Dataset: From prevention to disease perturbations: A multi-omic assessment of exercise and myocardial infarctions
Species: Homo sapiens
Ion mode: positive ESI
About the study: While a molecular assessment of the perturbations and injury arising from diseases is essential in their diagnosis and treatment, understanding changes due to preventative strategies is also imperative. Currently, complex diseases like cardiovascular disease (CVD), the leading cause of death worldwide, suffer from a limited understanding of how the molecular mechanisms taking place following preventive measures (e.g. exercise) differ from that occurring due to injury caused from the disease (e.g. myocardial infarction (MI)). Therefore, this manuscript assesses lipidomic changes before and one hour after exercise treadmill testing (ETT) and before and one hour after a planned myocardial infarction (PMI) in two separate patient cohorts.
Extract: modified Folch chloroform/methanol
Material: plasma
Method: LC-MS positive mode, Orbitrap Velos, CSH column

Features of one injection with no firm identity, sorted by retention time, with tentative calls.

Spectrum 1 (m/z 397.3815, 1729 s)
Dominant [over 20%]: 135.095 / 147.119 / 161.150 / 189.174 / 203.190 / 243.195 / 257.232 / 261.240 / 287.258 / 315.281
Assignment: Best ion formula, uncertain: C29H49+. Much of the strong signal is not assigned to this ion.

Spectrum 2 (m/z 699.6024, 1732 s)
Dominant [over 20%]: 303.229 [C18H32NaO2+] / 699.604 [C47H80NaO2+ precursor]
Intermediate [5 to 20%]: 304.233 / 397.383 [C29H49+]
Minor [up to 5%]: 147.117 [C11H15+] / 161.132 [C12H17+]
Assignment: [M+Na]+ of C47H80O2; probably SE 29:1/18:2, CCCCCC=CCC=CCCCCCCCC(=O)OC1CCC2(C)C(=CCC3C2CCC2(C)C(C(C)CCC(CC)C(C)C)CCC32)C1 or a near isomer. Confidence 0.79.
Ranked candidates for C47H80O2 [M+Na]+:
SE 29:1/18:2, CCCCCC=CCC=CCCCCCCCC(=O)OC1CCC2(C)C(=CCC3C2CCC2(C)C(C(C)CCC(CC)C(C)C)CCC32)C1 (79%)
something else (21%)

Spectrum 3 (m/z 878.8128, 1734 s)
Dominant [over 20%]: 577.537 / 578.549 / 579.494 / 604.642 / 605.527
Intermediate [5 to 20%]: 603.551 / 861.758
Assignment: Best ion formula, uncertain: C55H108NO6+.

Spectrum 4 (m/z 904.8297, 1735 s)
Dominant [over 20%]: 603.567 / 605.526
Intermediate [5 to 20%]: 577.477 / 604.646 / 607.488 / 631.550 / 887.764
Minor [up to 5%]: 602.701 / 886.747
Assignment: Best ion formula, uncertain: C57H110NO6+. Much of the strong signal is not assigned to this ion.

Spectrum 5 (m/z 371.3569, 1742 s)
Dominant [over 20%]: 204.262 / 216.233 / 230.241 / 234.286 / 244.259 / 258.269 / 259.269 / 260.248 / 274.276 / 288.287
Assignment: Best ion formula, uncertain: C27H45+. The selected precursor is its M+2 isotope peak.

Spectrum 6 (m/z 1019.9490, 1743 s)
Dominant [over 20%]: 1019.951 [C72H123O2+ precursor]
Intermediate [5 to 20%]: 95.085 [C7H11+] / 109.101 [C8H13+] / 135.117 [C10H15+] / 369.352 [C27H45+] / 689.622 [C48H81O2+] / 697.663 [C51H85+] / 737.696 [C54H89+]
Minor [up to 5%]: 147.117 [C11H15+] / 149.132 [C11H17+]
Assignment: Likely formula C72H122O2 ([M+H]+, ion C72H123O2+). This scan alone may not settle the call. Confidence 0.71.
Ranked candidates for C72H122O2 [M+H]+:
CC(C)CCCC(C)C1CCC2C3CC=C4CC(CCCCCCCCC=CCCCCCCCC(=O)OC5CCC6(C)C(=CCC7C6CCC6(C)C(C(C)CCCC(C)C)CCC76)C5)CCC4(C)C3CCC12C (25%)
something else (75%)

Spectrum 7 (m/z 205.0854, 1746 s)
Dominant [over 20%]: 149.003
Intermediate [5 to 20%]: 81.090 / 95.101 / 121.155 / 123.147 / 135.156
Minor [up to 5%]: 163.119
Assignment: Best ion formula, uncertain: C12H13O3+. Much of the strong signal is not assigned to this ion.

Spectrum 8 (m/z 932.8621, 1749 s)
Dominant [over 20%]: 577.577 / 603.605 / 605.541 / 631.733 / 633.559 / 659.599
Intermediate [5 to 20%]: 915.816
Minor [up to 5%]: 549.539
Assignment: Composition C59H114NO6+; not identified further.

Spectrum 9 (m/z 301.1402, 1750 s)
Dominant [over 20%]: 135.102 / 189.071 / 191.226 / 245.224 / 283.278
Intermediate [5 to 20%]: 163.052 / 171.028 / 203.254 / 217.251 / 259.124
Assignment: Best ion formula, uncertain: C16H22NaO4+. This scan alone may not settle the call.

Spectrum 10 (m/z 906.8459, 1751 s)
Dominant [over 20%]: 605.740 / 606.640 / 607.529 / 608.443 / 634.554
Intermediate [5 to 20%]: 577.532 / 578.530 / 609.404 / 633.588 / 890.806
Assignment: Composition C57H112NO6+; not identified further.

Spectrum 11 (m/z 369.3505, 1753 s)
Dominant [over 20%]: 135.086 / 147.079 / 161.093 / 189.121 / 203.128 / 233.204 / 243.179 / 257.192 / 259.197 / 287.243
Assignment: Composition C27H45+; not identified further. This scan alone may not settle the call. Much of the strong signal is not assigned to this ion.

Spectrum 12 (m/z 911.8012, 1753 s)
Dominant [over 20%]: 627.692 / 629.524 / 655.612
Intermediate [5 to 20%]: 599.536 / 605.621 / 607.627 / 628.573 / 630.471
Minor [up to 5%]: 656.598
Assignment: Composition C57H108NaO6+; not identified further. This scan alone may not settle the call.

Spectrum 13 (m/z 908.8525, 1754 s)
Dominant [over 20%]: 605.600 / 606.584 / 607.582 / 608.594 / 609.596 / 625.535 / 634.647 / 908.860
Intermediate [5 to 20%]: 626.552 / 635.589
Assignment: Composition C57H112NO6+; not identified further. The selected precursor is its M+2 isotope peak.

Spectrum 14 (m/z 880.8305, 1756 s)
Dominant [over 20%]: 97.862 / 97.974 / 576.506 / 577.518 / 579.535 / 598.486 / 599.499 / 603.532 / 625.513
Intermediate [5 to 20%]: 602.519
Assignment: Composition C55H110NO6+; not identified further.

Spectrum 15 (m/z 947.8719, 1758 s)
Dominant [over 20%]: 576.484 [C35H64N2O4+•] / 577.508 [C36H67NO4+•] / 578.496 / 647.629 / 648.639 / 649.648 [C43H85O3+] / 650.594 / 673.626 [C43H81N2O3+] / 674.633 [C43H82N2O3+•] / 930.858
Assignment: Best ion formula, uncertain: C59H115N2O6+. This scan alone may not settle the call. Confidence 0.78.

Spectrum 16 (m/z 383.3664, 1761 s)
Dominant [over 20%]: 161.133 [C12H17+] / 383.367 [C28H47+ precursor]
Intermediate [5 to 20%]: 95.085 [C7H11+] / 109.101 [C8H13+] / 135.117 [C10H15+] / 147.117 [C11H15+] / 149.133 [C11H17+] / 175.148 [C13H19+] / 189.164 [C14H21+] / 243.211 [C18H27+]
Assignment: Composition C28H47+; not identified further. Confidence 1.00.
Ranked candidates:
Campesterol, CC(C)C(C)CCC(C)C1CCC2C3CC=C4CC(O)CCC4(C)C3CCC12C as [M+H-H2O]+ (30%)
6alpha-hydroxycampestanol, CC(C)C(C)CCC(C)C1CCC2C3CC(O)C4CC(O)CCC4(C)C3CCC12C as [M+H-2H2O]+ (4%)
something else (66%)

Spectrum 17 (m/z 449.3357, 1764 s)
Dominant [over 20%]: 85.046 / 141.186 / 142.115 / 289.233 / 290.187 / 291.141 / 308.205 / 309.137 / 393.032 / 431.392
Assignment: Best ion formula, uncertain: C26H45N2O4+. This scan alone may not settle the call. Much of the strong signal is not assigned to this ion.

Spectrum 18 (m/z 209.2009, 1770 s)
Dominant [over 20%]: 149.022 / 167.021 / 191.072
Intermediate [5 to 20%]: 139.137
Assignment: Best ion formula, uncertain: C13H25N2+. May be an in-source fragment. Much of the strong signal is not assigned to this ion.

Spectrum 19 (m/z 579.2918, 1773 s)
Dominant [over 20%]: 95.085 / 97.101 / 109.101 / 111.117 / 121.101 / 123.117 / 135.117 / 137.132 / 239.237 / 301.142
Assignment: Tentative formulas, best first: C32H44NaO8+ (score 0.19, explains 72%). By mass alone: 137.132 C10H17+, 135.117 C10H15+, 123.117 C9H15+, 121.101 C9H13+, 111.117 C8H15+, 109.101 C8H13+, 97.101 C7H13+, 95.085 C7H11+.

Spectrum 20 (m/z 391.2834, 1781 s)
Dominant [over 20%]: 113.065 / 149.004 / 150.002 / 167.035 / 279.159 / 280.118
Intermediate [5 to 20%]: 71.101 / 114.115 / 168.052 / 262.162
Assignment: Likely formula C24H38O4 ([M+H]+, ion C24H39O4+). Much of the strong signal is not assigned to this ion.

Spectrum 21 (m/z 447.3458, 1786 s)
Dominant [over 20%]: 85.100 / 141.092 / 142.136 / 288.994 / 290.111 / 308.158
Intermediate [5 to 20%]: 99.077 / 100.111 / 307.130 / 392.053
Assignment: Composition C28H47O4+; not identified further. This scan alone may not settle the call. Much of the strong signal is not assigned to this ion.

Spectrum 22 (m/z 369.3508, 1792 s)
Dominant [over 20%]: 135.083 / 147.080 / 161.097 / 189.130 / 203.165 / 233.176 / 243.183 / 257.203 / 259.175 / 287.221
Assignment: Composition C27H45+; not identified further. This scan alone may not settle the call. Much of the strong signal is not assigned to this ion.

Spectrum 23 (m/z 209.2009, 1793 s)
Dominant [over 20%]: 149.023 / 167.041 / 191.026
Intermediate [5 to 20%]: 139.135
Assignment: Composition C13H25N2+; not identified further. This scan alone may not settle the call. Much of the strong signal is not assigned to this ion.

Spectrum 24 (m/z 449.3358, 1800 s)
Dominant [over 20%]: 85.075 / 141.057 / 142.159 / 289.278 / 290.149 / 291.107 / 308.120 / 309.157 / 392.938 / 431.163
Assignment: Best ion formula, uncertain: C26H45N2O4+. This scan alone may not settle the call.

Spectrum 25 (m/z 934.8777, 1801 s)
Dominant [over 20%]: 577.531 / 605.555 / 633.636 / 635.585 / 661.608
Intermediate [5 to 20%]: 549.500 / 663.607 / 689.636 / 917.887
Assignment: Composition C59H116NO6+; not identified further.

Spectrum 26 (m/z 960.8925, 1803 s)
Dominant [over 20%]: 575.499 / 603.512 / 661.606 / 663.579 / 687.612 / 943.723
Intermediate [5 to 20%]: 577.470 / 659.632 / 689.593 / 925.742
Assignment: Composition C61H118NO6+; not identified further. This scan alone may not settle the call.

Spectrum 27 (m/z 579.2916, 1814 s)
Dominant [over 20%]: 95.085 [C7H11+] / 97.101 [C7H13+] / 109.101 [C8H13+] / 123.116 [C9H15+] / 301.140 [C16H22NaO4+]
Intermediate [5 to 20%]: 111.117 [C8H15+] / 135.116 [C10H15+] / 239.237 [C16H31O+] / 560.285 / 579.283
Assignment: Best ion formula, uncertain: C32H44NaO8+. Confidence 0.59.

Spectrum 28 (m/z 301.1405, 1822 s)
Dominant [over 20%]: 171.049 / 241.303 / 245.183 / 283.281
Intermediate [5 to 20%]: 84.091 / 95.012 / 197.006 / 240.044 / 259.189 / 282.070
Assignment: Best ion formula, uncertain: C16H22NaO4+. This scan alone may not settle the call.

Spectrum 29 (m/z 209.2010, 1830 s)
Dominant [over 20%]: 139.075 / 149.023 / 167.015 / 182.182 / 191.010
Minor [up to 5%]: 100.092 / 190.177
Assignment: Likely siloxane background ion. This scan alone may not settle the call. Confidence 0.84.

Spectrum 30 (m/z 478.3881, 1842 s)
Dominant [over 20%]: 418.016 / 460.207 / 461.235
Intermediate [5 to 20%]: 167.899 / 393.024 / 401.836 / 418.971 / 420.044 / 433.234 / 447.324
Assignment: Best ion formula, uncertain: C29H52NO4+. Much of the strong signal is not assigned to this ion.

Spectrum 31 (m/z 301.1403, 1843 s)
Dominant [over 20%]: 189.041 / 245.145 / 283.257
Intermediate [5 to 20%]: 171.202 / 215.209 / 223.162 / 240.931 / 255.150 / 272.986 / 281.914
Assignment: Composition C16H22NaO4+; not identified further. This scan alone may not settle the call.

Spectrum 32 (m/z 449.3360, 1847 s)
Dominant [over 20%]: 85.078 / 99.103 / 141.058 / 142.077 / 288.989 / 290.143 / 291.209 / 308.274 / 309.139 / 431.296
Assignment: Best ion formula, uncertain: C26H45N2O4+. This scan alone may not settle the call.

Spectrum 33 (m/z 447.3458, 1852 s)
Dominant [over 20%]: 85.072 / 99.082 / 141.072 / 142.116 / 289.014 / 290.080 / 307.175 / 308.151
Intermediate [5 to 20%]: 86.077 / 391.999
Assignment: Best ion formula, uncertain: C28H47O4+. This scan alone may not settle the call. Much of the strong signal is not assigned to this ion.

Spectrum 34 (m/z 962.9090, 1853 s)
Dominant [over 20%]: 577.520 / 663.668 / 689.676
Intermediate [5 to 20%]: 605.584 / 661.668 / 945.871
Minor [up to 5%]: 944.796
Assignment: Composition C61H120NO6+; not identified further. This scan alone may not settle the call.
